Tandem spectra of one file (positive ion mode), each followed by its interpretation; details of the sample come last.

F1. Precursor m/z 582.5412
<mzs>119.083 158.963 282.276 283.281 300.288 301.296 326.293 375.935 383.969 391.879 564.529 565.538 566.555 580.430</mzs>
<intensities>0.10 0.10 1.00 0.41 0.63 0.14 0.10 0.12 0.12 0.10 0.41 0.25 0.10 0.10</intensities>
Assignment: Composition C36H72NO4+; not identified further. This scan alone may not settle the call. Estimated probability 0.95. Retention 12.3 min.
Peak assignments: 282.276 C18H36NO+ | 300.288 C18H38NO2+ | 564.529 C36H70NO3+

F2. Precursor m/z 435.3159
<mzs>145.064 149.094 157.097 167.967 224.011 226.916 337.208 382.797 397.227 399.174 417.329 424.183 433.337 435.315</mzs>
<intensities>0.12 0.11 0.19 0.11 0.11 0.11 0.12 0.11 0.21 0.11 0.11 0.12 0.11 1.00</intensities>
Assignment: No formula scored well. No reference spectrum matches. Retention 12.2 min.

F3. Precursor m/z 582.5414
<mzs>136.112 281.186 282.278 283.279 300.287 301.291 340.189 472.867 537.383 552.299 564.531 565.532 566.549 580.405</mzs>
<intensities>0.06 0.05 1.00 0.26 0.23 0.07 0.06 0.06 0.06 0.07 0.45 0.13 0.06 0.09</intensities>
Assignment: Tentatively the lipid Cer 36:1;O3 (C36H71NO4, [M+H]+). This scan alone may not settle the call. Estimated probability 0.70. Retention 12.3 min.
Peak assignments: 136.112 C9H14N+ | 282.278 C18H36NO+ | 300.287 C18H38NO2+ | 564.531 C36H70NO3+

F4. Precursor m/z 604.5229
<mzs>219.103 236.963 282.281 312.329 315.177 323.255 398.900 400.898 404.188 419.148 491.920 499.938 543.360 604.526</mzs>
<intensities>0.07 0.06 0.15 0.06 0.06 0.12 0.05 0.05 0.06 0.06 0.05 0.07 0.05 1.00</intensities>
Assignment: Tentative composition C36H71NNaO4+. Another ion of the same compound would help confirm this. Retention 12.2 min.

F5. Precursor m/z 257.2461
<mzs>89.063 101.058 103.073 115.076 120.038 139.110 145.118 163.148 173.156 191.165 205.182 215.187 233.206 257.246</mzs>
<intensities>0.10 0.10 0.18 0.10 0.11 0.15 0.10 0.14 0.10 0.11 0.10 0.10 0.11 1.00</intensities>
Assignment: Composition C16H33O2+; not identified further. This scan alone may not settle the call. Retention 12.4 min.

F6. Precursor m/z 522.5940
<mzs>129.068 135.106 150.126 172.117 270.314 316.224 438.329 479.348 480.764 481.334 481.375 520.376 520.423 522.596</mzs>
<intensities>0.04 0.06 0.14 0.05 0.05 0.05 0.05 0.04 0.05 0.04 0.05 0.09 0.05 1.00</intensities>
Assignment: Tentative composition C36H76N+. This scan alone may not settle the call. Retention 12.2 min.

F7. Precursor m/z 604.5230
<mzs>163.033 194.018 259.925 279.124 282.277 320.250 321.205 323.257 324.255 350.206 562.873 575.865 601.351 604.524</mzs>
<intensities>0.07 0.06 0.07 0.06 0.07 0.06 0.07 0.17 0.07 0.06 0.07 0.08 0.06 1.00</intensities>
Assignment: Tentative composition C36H71NNaO4+. Another ion of the same compound would help confirm this. Retention 12.2 min.

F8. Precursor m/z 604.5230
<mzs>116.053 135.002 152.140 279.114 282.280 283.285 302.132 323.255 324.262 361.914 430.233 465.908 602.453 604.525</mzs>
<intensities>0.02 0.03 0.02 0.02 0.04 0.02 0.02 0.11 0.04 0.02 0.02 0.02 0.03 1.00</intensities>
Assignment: Tentative composition C36H71NNaO4+. Another ion of the same compound would help confirm this. Retention 12.3 min.

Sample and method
Organism: Actinomyces meyeri
MS platform: maXis
Sample metadata: material: biofilm extract
Study: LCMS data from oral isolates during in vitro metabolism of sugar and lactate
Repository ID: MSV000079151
